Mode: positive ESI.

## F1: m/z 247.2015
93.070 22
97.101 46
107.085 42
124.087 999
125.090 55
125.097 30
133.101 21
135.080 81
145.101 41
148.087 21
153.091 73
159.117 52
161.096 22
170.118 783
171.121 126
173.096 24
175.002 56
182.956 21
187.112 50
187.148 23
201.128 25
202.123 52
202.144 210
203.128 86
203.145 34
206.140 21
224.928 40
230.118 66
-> Best ion formula, uncertain: C12H27N2O3+. RT 333 s.

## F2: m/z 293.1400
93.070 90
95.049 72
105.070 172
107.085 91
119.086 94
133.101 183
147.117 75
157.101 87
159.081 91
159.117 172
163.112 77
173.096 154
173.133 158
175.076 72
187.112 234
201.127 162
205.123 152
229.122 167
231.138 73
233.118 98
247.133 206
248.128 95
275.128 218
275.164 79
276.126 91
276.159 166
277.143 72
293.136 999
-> Best ion formula, uncertain: C16H21O5+. Estimated probability 0.72. RT 337 s.
Assigned peaks: 93.070 C7H9+; 95.049 C6H7O+; 105.070 C8H9+; 107.085 C8H11+; 119.086 C9H11+; 133.101 C10H13+; 147.117 C11H15+; 157.101 C12H13+; 159.081 C11H11O+; 159.117 C12H15+; 163.112 C11H15O+; 173.096 C12H13O+; 173.133 C13H17+; 175.076 C11H11O2+; 187.112 C13H15O+; 201.127 C14H17O+ (C2H4O4 lost); 205.123 C13H17O2+ (C3H4O3 lost); 229.122 C15H17O2+ (CH2O2 + H2O lost); 231.138 C15H19O2+ (CH2O3 lost); 233.118 C14H17O3+ (C2H4O2 lost); 247.133 C15H19O3+ (CH2O2 lost); 275.128 C16H19O4+ (H2O lost); 293.136 C16H21O5+ (precursor)

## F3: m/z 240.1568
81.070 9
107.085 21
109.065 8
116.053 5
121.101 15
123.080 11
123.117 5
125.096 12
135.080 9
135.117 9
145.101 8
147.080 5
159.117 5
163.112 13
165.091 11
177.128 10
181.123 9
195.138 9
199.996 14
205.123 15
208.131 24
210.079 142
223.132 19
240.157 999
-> Losses from the precursor: NH3 to 223.132, CH4O to 208.131. RT 339 s.

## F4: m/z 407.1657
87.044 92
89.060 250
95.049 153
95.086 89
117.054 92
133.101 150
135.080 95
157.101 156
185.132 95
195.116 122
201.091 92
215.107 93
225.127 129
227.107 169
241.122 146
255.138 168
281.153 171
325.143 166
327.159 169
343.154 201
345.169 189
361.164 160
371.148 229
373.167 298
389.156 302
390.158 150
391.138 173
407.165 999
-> Best ion formula, uncertain: C19H28NaO8+. A better scan would help confirm this. Estimated probability 0.69. RT 342 s.
Assigned peaks: 87.044 C4H7O2+; 89.060 C4H9O2+; 95.049 C6H7O+; 95.086 C7H11+; 117.054 C5H9O3+; 133.101 C10H13+; 135.080 C9H11O+; 157.101 C12H13+; 185.132 C14H17+; 195.116 C15H15+; 201.091 C13H13O2+; 215.107 C14H15O2+; 225.127 C16H17O+; 241.122 C16H17O2+; 255.138 C17H19O2+; 281.153 C17H22NaO2+; 327.159 C18H24NaO4+ (CH4O4 lost); 343.154 C18H24NaO5+ (CH2O2 + H2O lost); 345.169 C18H26NaO5+ (CH2O3 lost); 361.164 C18H26NaO6+ (CH2O2 lost); 389.156 C19H26NaO7+ (H2O lost); 391.138 C18H24NaO8+ (CH4 lost); 407.165 C19H28NaO8+ (precursor)

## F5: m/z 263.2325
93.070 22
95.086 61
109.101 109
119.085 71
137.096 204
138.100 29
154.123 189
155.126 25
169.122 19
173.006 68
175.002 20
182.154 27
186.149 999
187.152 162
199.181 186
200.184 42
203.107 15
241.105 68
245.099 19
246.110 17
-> Unassigned. RT 341 s.

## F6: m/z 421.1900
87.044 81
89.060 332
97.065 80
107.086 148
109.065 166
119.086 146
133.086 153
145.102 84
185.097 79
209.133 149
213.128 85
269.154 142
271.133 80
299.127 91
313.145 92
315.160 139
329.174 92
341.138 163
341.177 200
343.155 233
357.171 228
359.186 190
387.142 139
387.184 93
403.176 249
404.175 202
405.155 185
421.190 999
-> Small ions: 145.102 C11H13+, 133.086 C6H13O3+, 119.086 C9H11+, 107.086 C8H11+, 89.060 C4H9O2+, 87.044 C4H7O2+. Commonly read as 133.086 (polyethylene glycol unit), 89.060 (polyethylene glycol unit), though other structures fit. Ranked ion formulas (unconfirmed): C21H30N2O5P+ (score 0.17, explains 85%). RT 338 s.

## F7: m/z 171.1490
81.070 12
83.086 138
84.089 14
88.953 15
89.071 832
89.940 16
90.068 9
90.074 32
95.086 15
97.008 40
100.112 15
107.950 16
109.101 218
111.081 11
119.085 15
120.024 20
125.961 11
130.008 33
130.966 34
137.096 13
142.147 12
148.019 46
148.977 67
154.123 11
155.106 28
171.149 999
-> Ion C9H19N2O+, likely [M+H]+ of C9H18N2O; structure open. A better scan would help confirm this. Estimated probability 0.90. RT 336 s.
Assigned peaks: 83.086 C6H11+ (C3H8N2O lost); 89.071 C3H9N2O+ (C6H10 lost); 109.101 C8H13+ (CH6N2O lost); 171.149 C9H19N2O+ (precursor)

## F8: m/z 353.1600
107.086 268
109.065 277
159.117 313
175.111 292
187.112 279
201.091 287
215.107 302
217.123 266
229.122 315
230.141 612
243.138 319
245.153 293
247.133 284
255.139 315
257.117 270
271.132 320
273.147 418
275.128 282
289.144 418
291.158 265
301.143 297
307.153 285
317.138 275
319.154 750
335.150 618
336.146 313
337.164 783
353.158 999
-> Reads as calcium adduct ion (CaC12H29N2O7+). Estimated probability 0.67. RT 336 s.

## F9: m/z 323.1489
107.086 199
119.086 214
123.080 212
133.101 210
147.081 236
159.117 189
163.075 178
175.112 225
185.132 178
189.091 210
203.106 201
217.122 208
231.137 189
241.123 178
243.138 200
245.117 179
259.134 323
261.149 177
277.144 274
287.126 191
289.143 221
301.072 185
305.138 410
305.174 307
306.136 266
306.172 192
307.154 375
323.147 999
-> Ion C17H23O6+, likely [M+H]+ of C17H22O6; structure open. Estimated probability 0.84. RT 343 s.
Chance of each structure for C17H22O6 [M+H]+: CC1CC2OC(=O)C3(C)C2C(OC3(C)O)C2(C)C(=O)C3OC3C12, p=7%; CC1CCC23C4C(=O)OC2(OC2OC(=O)C4C2(C)C3(C)C)C1O, p=6%; CC(C=CC1(O)C(C)=C(CC(=O)O)C(=O)CC1(C)C)=CC(=O)O, p=5%; Manginoid F, CC12CC34CC5(OC3(O1)C1(O)COC(C1)C4=O)C2CCC5(C)O, p=4%; none of these, p=78%
Assigned peaks: 107.086 C8H11+; 119.086 C9H11+; 123.080 C8H11O+; 133.101 C10H13+; 147.081 C10H11O+; 159.117 C12H15+; 163.075 C10H11O2+; 175.112 C12H15O+; 185.132 C14H17+; 189.091 C12H13O2+; 203.106 C13H15O2+; 217.122 C14H17O2+; 231.137 C15H19O2+ (C2H4O4 lost); 241.123 C16H17O2+ (CH6O4 lost); 243.138 C16H19O2+ (CH4O4 lost); 245.117 C15H17O3+ (C2H6O3 lost); 259.134 C16H19O3+ (CH2O2 + H2O lost); 261.149 C16H21O3+ (CH2O3 lost); 277.144 C16H21O4+ (CH2O2 lost); 287.126 C17H19O4+ (2 H2O lost); 305.138 C17H21O5+ (H2O lost); 323.147 C17H23O6+ (precursor)

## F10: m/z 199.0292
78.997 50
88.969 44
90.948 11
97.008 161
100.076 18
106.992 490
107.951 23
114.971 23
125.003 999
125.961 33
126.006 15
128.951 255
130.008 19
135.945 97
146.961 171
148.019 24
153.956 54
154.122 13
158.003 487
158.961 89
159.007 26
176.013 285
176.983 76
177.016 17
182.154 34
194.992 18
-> Likely inorganic or metal-containing ion. A better scan would help confirm this. Estimated probability 0.76. RT 340 s.

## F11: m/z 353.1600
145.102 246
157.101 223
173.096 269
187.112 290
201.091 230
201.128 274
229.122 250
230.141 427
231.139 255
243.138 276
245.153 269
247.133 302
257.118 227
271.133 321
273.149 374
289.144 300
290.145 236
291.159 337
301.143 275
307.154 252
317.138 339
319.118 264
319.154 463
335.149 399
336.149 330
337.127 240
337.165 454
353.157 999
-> Reads as calcium adduct ion (CaC12H29N2O7+). Estimated probability 0.67. RT 329 s.

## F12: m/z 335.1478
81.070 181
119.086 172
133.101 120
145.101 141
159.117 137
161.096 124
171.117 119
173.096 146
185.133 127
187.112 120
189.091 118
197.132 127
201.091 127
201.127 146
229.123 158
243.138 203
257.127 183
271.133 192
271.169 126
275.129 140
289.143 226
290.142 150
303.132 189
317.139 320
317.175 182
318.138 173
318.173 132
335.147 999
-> Ion C18H23O6+, likely [M+H]+ of C18H22O6; structure open. Estimated probability 0.79. RT 341 s.
Assigned peaks: 81.070 C6H9+; 119.086 C9H11+; 133.101 C10H13+; 145.101 C11H13+; 159.117 C12H15+; 161.096 C11H13O+; 171.117 C13H15+; 173.096 C12H13O+; 185.133 C14H17+; 187.112 C13H15O+; 189.091 C12H13O2+; 197.132 C15H17+; 201.091 C13H13O2+; 201.127 C14H17O+; 229.123 C15H17O2+; 243.138 C16H19O2+ (C2H4O4 lost); 271.133 C17H19O3+ (CH2O2 + H2O lost); 275.129 C16H19O4+ (C2H4O2 lost); 289.143 C17H21O4+ (CH2O2 lost); 317.139 C18H21O5+ (H2O lost); 335.147 C18H23O6+ (precursor)

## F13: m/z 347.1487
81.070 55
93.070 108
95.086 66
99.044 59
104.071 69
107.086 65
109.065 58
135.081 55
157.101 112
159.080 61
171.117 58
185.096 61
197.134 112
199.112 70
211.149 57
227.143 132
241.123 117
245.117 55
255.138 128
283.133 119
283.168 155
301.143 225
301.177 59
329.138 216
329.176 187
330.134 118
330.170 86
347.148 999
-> Ion C19H23O6+, likely [M+H]+ of C19H22O6; structure open. Estimated probability 0.84. RT 334 s.
Chance of each structure for C19H22O6 [M+H]+: Hallolactone A, CC(C)c1oc(=O)cc2c1CC1OC(=O)C3(C)C(O)C4OC4C2(C)C13, p=5%; Gibberellin A29-catabolite, C=C1CC23CC1(O)CCC2C1=CC(=O)CC(C)(C(=O)O)C1C3C(=O)O, p=5%; none of these, p=90%
Assigned peaks: 81.070 C6H9+; 93.070 C7H9+; 95.086 C7H11+; 99.044 C5H7O2+; 107.086 C8H11+; 109.065 C7H9O+; 135.081 C9H11O+; 157.101 C12H13+; 159.080 C11H11O+; 171.117 C13H15+; 185.096 C13H13O+; 197.134 C15H17+; 199.112 C14H15O+; 211.149 C16H19+; 227.143 C16H19O+; 241.123 C16H17O2+; 245.117 C15H17O3+; 255.138 C17H19O2+ (C2H4O4 lost); 283.133 C18H19O3+ (CH2O2 + H2O lost); 301.143 C18H21O4+ (CH2O2 lost); 329.138 C19H21O5+ (H2O lost); 347.148 C19H23O6+ (precursor)

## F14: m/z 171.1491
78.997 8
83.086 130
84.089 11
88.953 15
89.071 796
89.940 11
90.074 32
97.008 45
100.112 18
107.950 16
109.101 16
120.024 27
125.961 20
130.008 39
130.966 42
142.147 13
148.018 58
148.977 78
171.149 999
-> Ion C9H19N2O+, likely [M+H]+ of C9H18N2O; structure open. A better scan would help confirm this. Estimated probability 0.87. RT 330 s.
Assigned peaks: 83.086 C6H11+ (C3H8N2O lost); 89.071 C3H9N2O+ (C6H10 lost); 171.149 C9H19N2O+ (precursor)

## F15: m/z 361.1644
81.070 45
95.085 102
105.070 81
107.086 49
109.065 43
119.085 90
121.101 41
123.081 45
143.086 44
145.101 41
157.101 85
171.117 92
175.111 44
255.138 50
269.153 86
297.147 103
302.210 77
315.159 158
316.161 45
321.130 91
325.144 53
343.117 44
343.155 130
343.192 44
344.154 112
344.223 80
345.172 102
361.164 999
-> Ion C20H25O6+, likely [M+H]+ of C20H24O6; structure open. Estimated probability 0.81. RT 332 s.
Assigned peaks: 81.070 C6H9+; 95.085 C7H11+; 105.070 C8H9+; 107.086 C8H11+; 109.065 C7H9O+; 119.085 C9H11+; 121.101 C9H13+; 123.081 C8H11O+; 143.086 C11H11+; 145.101 C11H13+; 157.101 C12H13+; 171.117 C13H15+; 175.111 C12H15O+; 255.138 C17H19O2+; 269.153 C18H21O2+ (C2H4O4 lost); 297.147 C19H21O3+ (CH2O2 + H2O lost); 315.159 C19H23O4+ (CH2O2 lost); 325.144 C20H21O4+ (2 H2O lost); 343.155 C20H23O5+ (H2O lost); 361.164 C20H25O6+ (precursor)

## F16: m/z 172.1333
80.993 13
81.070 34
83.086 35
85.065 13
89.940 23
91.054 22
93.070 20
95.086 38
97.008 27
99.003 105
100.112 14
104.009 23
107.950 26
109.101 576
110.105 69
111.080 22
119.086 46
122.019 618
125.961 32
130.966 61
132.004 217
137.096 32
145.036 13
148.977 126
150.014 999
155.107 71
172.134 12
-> Ion C9H18NO2+, likely [M+NH4]+ of C9H14O2; structure open. Much of the strong signal is not assigned to this ion. RT 339 s.

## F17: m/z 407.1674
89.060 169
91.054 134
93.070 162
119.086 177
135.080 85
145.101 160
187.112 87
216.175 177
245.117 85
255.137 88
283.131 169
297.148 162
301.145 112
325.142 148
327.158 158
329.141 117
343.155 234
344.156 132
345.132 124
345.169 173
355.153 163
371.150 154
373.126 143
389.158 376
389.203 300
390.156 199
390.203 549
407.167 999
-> Best ion formula, uncertain: C21H27O8+. A better scan would help confirm this. Estimated probability 0.86. RT 331 s.
Assigned peaks: 89.060 C4H9O2+; 91.054 C7H7+; 93.070 C7H9+; 119.086 C9H11+; 135.080 C9H11O+; 145.101 C11H13+; 187.112 C13H15O+; 245.117 C15H17O3+; 255.137 C17H19O2+; 283.131 C18H19O3+; 297.148 C19H21O3+; 301.145 C18H21O4+; 325.142 C20H21O4+ (CH6O4 lost); 327.158 C20H23O4+ (CH4O4 lost); 329.141 C19H21O5+ (C2H6O3 lost); 343.155 C20H23O5+ (CH2O2 + H2O lost); 345.132 C19H21O6+ (C2H6O2 lost); 345.169 C20H25O5+ (CH2O3 lost); 371.150 C21H23O6+ (2 H2O lost); 373.126 C20H21O7+ (CH6O lost); 389.158 C21H25O7+ (H2O lost); 407.167 C21H27O8+ (precursor)

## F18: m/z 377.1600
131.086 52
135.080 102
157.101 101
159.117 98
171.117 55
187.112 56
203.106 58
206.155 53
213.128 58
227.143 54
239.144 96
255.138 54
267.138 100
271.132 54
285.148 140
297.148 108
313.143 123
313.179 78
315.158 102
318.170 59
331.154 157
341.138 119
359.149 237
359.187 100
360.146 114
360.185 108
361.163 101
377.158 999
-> Ion C20H25O7+, likely [M+H]+ of C20H24O7; structure open. Estimated probability 0.84. RT 340 s.
Assigned peaks: 131.086 C10H11+; 135.080 C9H11O+; 157.101 C12H13+; 159.117 C12H15+; 171.117 C13H15+; 187.112 C13H15O+; 203.106 C13H15O2+; 213.128 C15H17O+; 227.143 C16H19O+; 239.144 C17H19O+; 255.138 C17H19O2+; 267.138 C18H19O2+; 271.132 C17H19O3+; 285.148 C18H21O3+ (C2H4O4 lost); 297.148 C19H21O3+ (CH4O4 lost); 313.143 C19H21O4+ (CH2O2 + H2O lost); 315.158 C19H23O4+ (CH2O3 lost); 331.154 C19H23O5+ (CH2O2 lost); 341.138 C20H21O5+ (2 H2O lost); 359.149 C20H23O6+ (H2O lost); 377.158 C20H25O7+ (precursor)

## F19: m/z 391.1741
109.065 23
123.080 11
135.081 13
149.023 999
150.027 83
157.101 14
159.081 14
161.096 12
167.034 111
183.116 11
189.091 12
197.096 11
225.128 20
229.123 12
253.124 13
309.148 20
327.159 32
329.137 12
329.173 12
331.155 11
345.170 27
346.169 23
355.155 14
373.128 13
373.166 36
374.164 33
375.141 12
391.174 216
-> Ion formula C21H27O7+; adduct and structure open. A better scan would help confirm this. Estimated probability 0.94. RT 340 s.
Assigned peaks: 149.023 C8H5O3+; 167.034 C8H7O4+; 391.174 C21H27O7+ (precursor)

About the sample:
Source given for the study: environmental samples
Instrument: Q Exactive
Preparation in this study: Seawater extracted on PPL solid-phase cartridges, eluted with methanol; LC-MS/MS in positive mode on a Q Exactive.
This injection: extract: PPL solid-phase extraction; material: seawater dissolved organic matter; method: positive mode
Title: Marine DOM Hawaii K-Bay Survey
Tags: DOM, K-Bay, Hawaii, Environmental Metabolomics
